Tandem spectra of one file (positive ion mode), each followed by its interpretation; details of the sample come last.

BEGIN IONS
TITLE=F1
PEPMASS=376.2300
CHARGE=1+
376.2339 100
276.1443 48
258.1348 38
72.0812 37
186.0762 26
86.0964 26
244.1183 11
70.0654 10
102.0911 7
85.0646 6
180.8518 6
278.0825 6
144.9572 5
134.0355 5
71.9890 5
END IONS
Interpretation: Low-mass fragments fit 86.0964 C5H12N+, 72.0812 C4H10N+, 70.0654 C4H8N+. Possible markers: 86.0964 (leucine or isoleucine immonium), 70.0654 (proline immonium). tR 1.1 min.

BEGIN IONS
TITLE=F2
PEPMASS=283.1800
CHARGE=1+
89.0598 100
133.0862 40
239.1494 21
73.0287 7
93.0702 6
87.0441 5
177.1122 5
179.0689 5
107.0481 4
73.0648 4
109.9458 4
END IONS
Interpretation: Formula candidates: C10H27N4O3S+ (72% of fragment height). Low-mass fragments fit 133.0862 C6H13O3+, 93.0702 C7H9+, 89.0598 C4H9O2+, 73.0287 C3H5O2+. Possible markers: 133.0862 (polyethylene glycol unit), 89.0598 (polyethylene glycol unit). tR 1.1 min.

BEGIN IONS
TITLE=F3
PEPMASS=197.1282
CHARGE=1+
197.1293 100 precursor
165.1024 93 C9H13N2O+
126.9553 25
137.1077 25 C8H13N2+
144.9660 23
174.9855 13
73.0288 11 C3H5O2+
179.1070 11
135.1166 10
133.1011 9
109.0647 9 C7H9O+
95.0493 8 C6H7O+
151.0382 8
93.0696 7 C7H9+
137.0590 7 C8H9O2+
113.9636 6
179.0704 6
84.9598 6
156.8934 6
151.9604 6
193.0038 6
116.1077 6 C6H14NO+
END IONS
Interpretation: Tentative composition C10H17N2O2+. tR 1.2 min.

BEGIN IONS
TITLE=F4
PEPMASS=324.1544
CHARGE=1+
120.0808 100 C8H10N+
166.0865 52 C9H12NO2+
227.1400 31 C11H19N2O3+
131.0822 29 C5H11N2O2+
159.0770 27 C6H11N2O3+
113.0715 25 C5H9N2O+
130.0864 20 C6H12NO2+
70.0656 14 C4H8N+
86.0602 13 C4H8NO+
126.0558 11 C6H8NO2+
235.1078 11 C12H15N2O3+
74.0604 10 C3H8NO+
177.0867 9 C6H13N2O4+
207.1147 8
306.1446 7 C15H20N3O4+
96.0443 6 C5H6NO+
271.1405 6
69.0532 6
185.8225 6
END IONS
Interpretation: [M+H]+ of C15H21N3O5; a weak lead is Gly-Thr-Phe, CC(O)C(NC(=O)CN)C(=O)NC(Cc1ccccc1)C(=O)O or something close to it. tR 1.2 min.
Structure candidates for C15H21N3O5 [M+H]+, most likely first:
- Gly-Thr-Phe, CC(O)C(NC(=O)CN)C(=O)NC(Cc1ccccc1)C(=O)O: 50%
- Ala-Ser-Phe, CC(N)C(=O)NC(CO)C(=O)NC(Cc1ccccc1)C(=O)O: 3%
- other: 47%

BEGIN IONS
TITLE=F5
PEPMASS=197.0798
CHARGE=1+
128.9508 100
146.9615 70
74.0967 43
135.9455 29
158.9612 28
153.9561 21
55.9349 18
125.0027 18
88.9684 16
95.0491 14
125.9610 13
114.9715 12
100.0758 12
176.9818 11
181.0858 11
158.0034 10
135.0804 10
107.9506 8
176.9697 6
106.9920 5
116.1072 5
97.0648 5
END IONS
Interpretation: Tentative composition C10H13O4+. This spectrum alone may not be enough to confirm it. Some main peaks are unassigned, so the spectrum may be mixed. tR 1.2 min.

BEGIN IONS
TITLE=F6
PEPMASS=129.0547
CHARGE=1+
59.0496 100 C3H7O+
101.0598 97 C5H9O2+
88.9527 66
97.0077 58
69.0338 55 C4H5O+
83.0494 37 C5H7O+
86.0065 31
55.0547 28 C4H7+
85.0286 27 C4H5O2+
57.0340 26 C3H5O+
71.0494 26 C4H7O+
106.9634 18
111.9683 17
111.0440 15 C6H7O2+
55.0183 14 C3H3O+
129.0549 14 precursor
70.9422 14
120.0236 14
55.9349 13
69.0702 12
61.0289 11 C2H5O2+
95.0856 10
END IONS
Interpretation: Likely formula C6H8O3 ([M+H]+, ion C6H9O3+). tR 1.2 min.
Structure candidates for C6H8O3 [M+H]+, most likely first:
- 4-methoxy-2-methyl-2H-furan-5-one, COC1=CC(C)OC1=O: 8%
- COC1=C(C)OCC1=O (in silico): 6%
- other: 86%

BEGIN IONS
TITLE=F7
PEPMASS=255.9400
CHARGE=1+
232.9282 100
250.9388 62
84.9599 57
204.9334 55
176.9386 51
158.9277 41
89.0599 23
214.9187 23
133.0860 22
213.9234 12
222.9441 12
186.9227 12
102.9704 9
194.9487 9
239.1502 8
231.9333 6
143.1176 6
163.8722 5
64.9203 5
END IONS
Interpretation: Likely inorganic or metal-containing ion. tR 1.2 min.

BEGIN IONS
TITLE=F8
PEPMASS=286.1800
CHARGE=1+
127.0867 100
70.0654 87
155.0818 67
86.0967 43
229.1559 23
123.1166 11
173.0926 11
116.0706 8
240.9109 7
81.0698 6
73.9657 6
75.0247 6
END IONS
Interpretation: Low-mass fragments fit 123.1166 C9H15+, 116.0706 C5H10NO2+, 86.0967 C5H12N+, 81.0698 C6H9+, 70.0654 C4H8N+. Possible markers: 86.0967 (leucine or isoleucine immonium), 70.0654 (proline immonium). tR 1.3 min.

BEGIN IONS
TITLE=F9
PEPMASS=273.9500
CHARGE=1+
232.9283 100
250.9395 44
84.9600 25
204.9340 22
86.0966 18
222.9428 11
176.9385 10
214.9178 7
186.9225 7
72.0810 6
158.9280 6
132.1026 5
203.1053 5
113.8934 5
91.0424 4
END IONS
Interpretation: Likely inorganic or metal-containing ion. tR 1.3 min.

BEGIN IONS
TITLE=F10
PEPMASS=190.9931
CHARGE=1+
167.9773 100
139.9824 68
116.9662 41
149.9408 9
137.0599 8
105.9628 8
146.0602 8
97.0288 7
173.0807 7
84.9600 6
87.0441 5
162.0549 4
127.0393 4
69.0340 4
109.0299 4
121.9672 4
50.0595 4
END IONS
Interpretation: Likely inorganic or metal-containing ion. tR 1.3 min.

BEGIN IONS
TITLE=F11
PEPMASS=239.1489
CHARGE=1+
89.0598 100 C4H9O2+
133.0862 43 C6H13O3+
195.1244 9
84.9598 7
222.1489 7
230.0335 5
95.0492 4 C6H7O+
177.1124 4 C8H17O4+
194.0809 4
151.0966 3
81.0700 3
131.0148 3
59.0843 2
END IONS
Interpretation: Likely pentaethylene glycol, OCCOCCOCCOCCOCCO or a close isomer (C10H22O6, [M+H]+). Likely class: Organooxygen compounds. tR 1.3 min.
Structure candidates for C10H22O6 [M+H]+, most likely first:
- pentaethylene glycol, OCCOCCOCCOCCOCCO: 42%
- other: 58%

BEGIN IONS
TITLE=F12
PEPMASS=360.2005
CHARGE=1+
102.0914 100 C5H12NO+
360.2022 37 precursor
86.0966 30 C5H12N+
123.1169 22 C9H15+
199.1806 12
62.0605 7 C2H8NO+
81.0701 6 C6H9+
72.0810 6 C4H10N+
227.1767 5
128.1076 3
159.0296 2
END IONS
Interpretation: Likely formula C17H29NO7 ([M+H]+, ion C17H30NO7+). tR 1.3 min.
Structure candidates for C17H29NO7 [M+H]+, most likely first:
- CC1(C)CC(OC(=O)CC(CC(=O)O)C(=O)O)CC(C)(C)N1CCO (in silico): 13%
- other: 87%

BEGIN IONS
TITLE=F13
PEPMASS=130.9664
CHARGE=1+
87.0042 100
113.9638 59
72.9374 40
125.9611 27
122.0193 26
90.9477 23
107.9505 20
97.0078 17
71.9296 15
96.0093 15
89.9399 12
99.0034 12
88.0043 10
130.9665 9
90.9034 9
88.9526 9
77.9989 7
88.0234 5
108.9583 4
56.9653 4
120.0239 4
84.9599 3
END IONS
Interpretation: Reads as iron adduct ion (FeC2H5NO2+). tR 1.3 min.

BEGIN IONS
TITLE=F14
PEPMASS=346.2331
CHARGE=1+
86.0965 100 C5H12N+
199.1806 39 C11H23N2O+
72.0811 21 C4H10N+
227.1750 14 C12H23N2O2+
229.1187 11 C10H17N2O4+
102.0910 10 C5H12NO+
201.1231 7 C9H17N2O3+
70.0655 6 C4H8N+
183.1128 4
146.1181 3
247.1111 3
215.1397 3
162.0753 3
123.1170 3
END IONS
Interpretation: [M+H]+ of C16H31N3O5; a weak lead is Leu-Thr-Ile, CCC(C)C(NC(=O)C(NC(=O)C(N)CC(C)C)C(C)O)C(=O)O or something close to it. Likely class: Polypeptides. tR 1.3 min.

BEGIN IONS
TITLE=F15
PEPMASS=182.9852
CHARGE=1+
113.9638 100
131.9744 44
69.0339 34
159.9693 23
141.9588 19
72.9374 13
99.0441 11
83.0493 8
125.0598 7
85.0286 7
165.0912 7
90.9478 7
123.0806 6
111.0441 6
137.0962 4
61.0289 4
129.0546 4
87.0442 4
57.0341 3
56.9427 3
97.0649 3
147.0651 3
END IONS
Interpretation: Likely inorganic or metal-containing ion. tR 1.3 min.

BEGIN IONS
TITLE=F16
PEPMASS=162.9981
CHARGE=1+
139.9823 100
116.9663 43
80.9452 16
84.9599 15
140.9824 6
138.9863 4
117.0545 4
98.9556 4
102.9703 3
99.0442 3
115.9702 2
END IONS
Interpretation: Likely inorganic or metal-containing ion. tR 1.3 min.

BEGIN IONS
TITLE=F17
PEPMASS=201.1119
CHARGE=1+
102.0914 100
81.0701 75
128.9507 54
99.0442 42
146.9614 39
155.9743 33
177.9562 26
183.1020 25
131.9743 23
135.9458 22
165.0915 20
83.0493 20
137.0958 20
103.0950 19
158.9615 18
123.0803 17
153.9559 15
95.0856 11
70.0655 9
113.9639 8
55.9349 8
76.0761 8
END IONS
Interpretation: Likely formula C10H16O4 ([M+H]+, ion C10H17O4+). Some main peaks are unassigned, so the spectrum may be mixed. tR 1.4 min.

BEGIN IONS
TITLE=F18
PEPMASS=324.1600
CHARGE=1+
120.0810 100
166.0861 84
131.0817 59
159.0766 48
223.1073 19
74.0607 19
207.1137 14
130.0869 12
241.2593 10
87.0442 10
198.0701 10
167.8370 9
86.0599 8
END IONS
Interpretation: Low-mass fragments fit 159.0766 C6H11N2O3+, 131.0817 C5H11N2O2+, 130.0869 C6H12NO2+, 120.0810 C8H10N+, 87.0442 C4H7O2+, 86.0599 C4H8NO+, 74.0607 C3H8NO+. Possible markers: 120.0810 (phenylalanine immonium). tR 1.4 min.

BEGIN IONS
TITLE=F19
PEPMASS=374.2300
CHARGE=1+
86.0965 100 C5H12N+
199.1806 32 C11H23N2O+
227.1755 12 C12H23N2O2+
72.0811 12 C4H10N+
261.1437 9 C11H21N2O5+
148.0606 5 C5H10NO4+
161.0921 4
185.1648 3
144.0657 3
189.1221 3
84.0445 2
173.1283 2
159.1139 2
234.1718 2
275.9261 2
END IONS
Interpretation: [M+H]+ of C17H31N3O6; a weak lead is Ile-Ile-Glu, CCC(C)C(N)C(=O)NC(C(=O)NC(CCC(=O)O)C(=O)O)C(C)CC or something close to it. tR 1.4 min.
Structure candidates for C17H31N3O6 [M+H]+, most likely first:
- Ile-Ile-Glu, CCC(C)C(N)C(=O)NC(C(=O)NC(CCC(=O)O)C(=O)O)C(C)CC: 16%
- Leu-Leu-Glu, CC(C)CC(N)C(=O)NC(CC(C)C)C(=O)NC(CCC(=O)O)C(=O)O: 10%
- Ile-Leu-Glu, CCC(C)C(N)C(=O)NC(CC(C)C)C(=O)NC(CCC(=O)O)C(=O)O: 7%
- Leu-Ile-Glu, CCC(C)C(NC(=O)C(N)CC(C)C)C(=O)NC(CCC(=O)O)C(=O)O: 5%
- other: 62%

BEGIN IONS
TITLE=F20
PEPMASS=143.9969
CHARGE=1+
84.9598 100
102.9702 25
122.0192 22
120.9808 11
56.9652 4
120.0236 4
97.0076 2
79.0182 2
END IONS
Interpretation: Likely inorganic or metal-containing ion. tR 1.4 min.

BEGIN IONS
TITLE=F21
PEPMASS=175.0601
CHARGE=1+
69.0338 100 C4H5O+
83.0493 76 C5H7O+
151.9375 71
147.0651 56 C6H11O4+
125.0025 40
87.0442 39 C4H7O2+
111.0442 34 C6H7O2+
85.0285 32 C4H5O2+
156.1385 29
129.0546 29 C6H9O3+
55.0547 23 C4H7+
92.9001 21
133.9272 20
103.0390 20 C4H7O3+
57.0340 18 C3H5O+
99.0440 17 C5H7O2+
61.0290 16 C2H5O2+
81.0337 15 C5H5O+
106.9921 15
115.0390 12 C5H7O3+
126.9558 12
175.0608 12 precursor
END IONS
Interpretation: Likely formula C7H10O5 ([M+H]+, ion C7H11O5+). tR 1.4 min.
Structure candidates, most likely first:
- O=COC1COC2C(O)COC12 as [M+H]+: 41%
- [2-(3,4-dihydroxyoxolan-2-yl)-2-hydroxyethyl] formate, O=COCC(O)C1OCC(O)C1O as [M+H-H2O]+: 6%
- 3,5,10,11-tetraoxatricyclo[6.2.1.02,6]undecan-7-ol, OC1C2COC(O2)C2OCOC12 as [M+H]+: 6%
- other: 47%

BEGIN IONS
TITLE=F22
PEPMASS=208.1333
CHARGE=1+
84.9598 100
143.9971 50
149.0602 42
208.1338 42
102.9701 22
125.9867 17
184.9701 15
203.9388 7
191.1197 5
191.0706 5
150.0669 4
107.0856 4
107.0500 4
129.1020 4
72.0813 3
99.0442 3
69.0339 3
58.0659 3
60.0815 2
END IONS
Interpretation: Tentative composition C12H18NO2+. Some main peaks are unassigned, so the spectrum may be mixed. tR 1.4 min.

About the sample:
Source given for the study: environmental samples
Mass spectrometer: Q Exactive
Preparation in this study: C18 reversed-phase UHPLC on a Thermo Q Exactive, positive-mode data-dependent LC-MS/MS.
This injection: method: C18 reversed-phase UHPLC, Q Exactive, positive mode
Project: EMP 500 Metabolomics
